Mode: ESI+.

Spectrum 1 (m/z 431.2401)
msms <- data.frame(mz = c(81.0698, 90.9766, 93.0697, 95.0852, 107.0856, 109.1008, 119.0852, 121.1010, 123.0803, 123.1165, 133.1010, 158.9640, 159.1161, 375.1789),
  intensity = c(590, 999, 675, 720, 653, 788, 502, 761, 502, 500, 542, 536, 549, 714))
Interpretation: Small ions: 159.1161 C12H15+, 133.1010 C10H13+, 123.1165 C9H15+, 123.0803 C8H11O+, 121.1010 C9H13+, 119.0852 C9H11+, 109.1008 C8H13+, 107.0856 C8H11+, 95.0852 C7H11+, 93.0697 C7H9+, 81.0698 C6H9+. Eluted at 10.5 min.
